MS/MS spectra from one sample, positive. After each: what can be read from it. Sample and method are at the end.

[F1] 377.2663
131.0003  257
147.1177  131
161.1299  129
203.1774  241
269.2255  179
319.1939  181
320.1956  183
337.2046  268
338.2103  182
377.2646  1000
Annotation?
Tentative composition C21H38NaO4+. Another ion of the same compound would help confirm this. Confidence 0.90. RT 610 s.
Peak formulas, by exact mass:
  377.2646 C21H38NaO4+ precursor
  269.2255 C20H29+

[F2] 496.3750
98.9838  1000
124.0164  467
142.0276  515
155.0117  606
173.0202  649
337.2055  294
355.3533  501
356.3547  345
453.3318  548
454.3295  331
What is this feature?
Tentative composition C25H55NO6P+. Confidence 0.86. RT 615 s.
Peak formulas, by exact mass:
  454.3295 C22H49NO6P+ (C3H6 lost)
  453.3318 C23H50O6P+ (C2H5N lost)
  355.3533 C23H47O2+
  173.0202 C3H10O6P+
  98.9838 H4O4P+

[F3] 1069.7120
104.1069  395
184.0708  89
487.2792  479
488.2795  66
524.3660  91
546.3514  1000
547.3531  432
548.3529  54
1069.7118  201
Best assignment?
Composition C52H108N2NaO14P2+; not identified further. Much of the strong signal is not assigned to this ion. RT 568 s.

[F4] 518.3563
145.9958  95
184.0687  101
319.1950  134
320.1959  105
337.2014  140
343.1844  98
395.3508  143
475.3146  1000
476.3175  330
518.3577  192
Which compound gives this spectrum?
Tentative composition C25H54NNaO6P+. Another ion of the same compound would help confirm this. Confidence 0.69. RT 617 s.
Peak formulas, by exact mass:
  518.3577 C25H54NNaO6P+ precursor
  475.3146 C23H49NaO6P+ (C2H5N lost)
  395.3508 C23H48NaO3+
  145.9958 C2H6NNaO3P+

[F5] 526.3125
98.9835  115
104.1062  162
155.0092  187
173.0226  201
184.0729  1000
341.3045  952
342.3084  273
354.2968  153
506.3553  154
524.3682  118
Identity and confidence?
Tentatively the lipid LPS 18:0 (C24H48NO9P, [M+H]+). Confidence 0.56. RT 614 s.
Peak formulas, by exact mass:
  354.2968 C21H40NO3+
  341.3045 C21H41O3+
  155.0092 C3H8O5P+
  104.1062 C5H14NO+
  98.9835 H4O4P+

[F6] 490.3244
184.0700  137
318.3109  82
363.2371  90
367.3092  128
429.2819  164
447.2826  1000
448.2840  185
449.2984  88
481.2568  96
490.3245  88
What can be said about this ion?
Tentatively the lipid LPE O-18:0 (C23H50NO6P, [M+Na]+). This scan alone may not settle the call. Confidence 0.55. RT 571 s.
Peak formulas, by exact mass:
  490.3245 C23H50NNaO6P+ precursor
  447.2826 C21H45NaO6P+ (C2H5N lost)
  318.3109 C20H41NNa+

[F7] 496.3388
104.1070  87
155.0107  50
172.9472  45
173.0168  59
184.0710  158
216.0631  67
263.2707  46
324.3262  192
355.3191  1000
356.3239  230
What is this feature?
Tentative composition C24H51NO7P+. Class: Glycerophospholipids. Confidence 0.78. RT 582 s.
Peak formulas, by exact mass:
  355.3191 C22H43O3+
  324.3262 C21H42NO+
  263.2707 C19H35+
  104.1070 C5H14NO+

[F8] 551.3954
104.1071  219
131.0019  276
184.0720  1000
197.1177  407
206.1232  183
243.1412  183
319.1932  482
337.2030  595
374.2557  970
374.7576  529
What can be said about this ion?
By mass alone: 104.1071 C5H14NO+. Commonly read as 104.1071 (choline), though other structures fit. RT 610 s.

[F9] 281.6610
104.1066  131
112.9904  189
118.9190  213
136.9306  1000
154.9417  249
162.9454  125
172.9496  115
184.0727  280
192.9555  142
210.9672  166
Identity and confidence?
Reads as inorganic or metal-containing ion. Confidence 0.80. RT 567 s.

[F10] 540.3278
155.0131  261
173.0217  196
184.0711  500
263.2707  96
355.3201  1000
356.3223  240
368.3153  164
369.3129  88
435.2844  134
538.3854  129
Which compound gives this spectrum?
Probably LPS 19:0, C25H50NO9P, as [M+H]+. Confidence 0.82. RT 579 s.
Peak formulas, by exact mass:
  435.2844 C22H44O6P+
  368.3153 C22H42NO3+
  355.3201 C22H43O3+
  263.2707 C19H35+

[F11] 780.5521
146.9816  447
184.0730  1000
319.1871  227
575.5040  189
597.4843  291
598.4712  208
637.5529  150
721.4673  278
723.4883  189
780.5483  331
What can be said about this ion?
Likely formula C44H78NO8P ([M+H]+, ion C44H79NO8P+). Confidence 0.78. RT 620 s.
Peak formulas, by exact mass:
  780.5483 C44H79NO8P+ precursor
  723.4883 C41H72O8P+ (C3H7N lost)
  637.5529 C43H73O3+
  319.1871 C19H27O4+

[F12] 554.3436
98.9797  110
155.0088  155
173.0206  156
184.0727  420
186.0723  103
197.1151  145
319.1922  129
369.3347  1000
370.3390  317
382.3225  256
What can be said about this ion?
Probably LPS 20:0, C26H52NO9P, as [M+H]+. Confidence 0.82. RT 603 s.
Peak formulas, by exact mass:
  369.3347 C23H45O3+
  197.1151 C11H17O3+
  173.0206 C3H10O6P+
  155.0088 C3H8O5P+

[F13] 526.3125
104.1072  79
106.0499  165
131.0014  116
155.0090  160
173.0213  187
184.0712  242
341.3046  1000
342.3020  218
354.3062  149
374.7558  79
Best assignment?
Probably LPS 18:0, C24H48NO9P, as [M+H]+. Confidence 0.78. RT 622 s.
Peak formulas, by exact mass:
  341.3046 C21H41O3+
  155.0090 C3H8O5P+
  106.0499 C3H8NO3+
  104.1072 C5H14NO+

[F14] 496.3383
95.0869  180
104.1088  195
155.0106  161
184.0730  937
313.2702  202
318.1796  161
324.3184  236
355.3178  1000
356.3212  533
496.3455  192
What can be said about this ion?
Tentative composition C24H51NO7P+. RT 580 s.

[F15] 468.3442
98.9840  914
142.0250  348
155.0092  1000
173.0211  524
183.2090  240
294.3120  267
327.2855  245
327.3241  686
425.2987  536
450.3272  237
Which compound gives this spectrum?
Tentative composition C23H51NO6P+. Confidence 0.59. RT 570 s.
Peak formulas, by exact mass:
  425.2987 C21H46O6P+ (C2H5N lost)
  327.3241 C21H43O2+
  327.2855 C20H39O3+
  294.3120 C20H40N+
  183.2090 C13H27+
  155.0092 C3H8O5P+
  142.0250 C2H9NO4P+
  98.9840 H4O4P+

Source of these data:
Species: Mus musculus
Instrument: maXis
Preparation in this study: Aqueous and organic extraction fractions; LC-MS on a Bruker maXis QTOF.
Extract: aqueous
Data set: Mouse dataset
Tags: Mouse
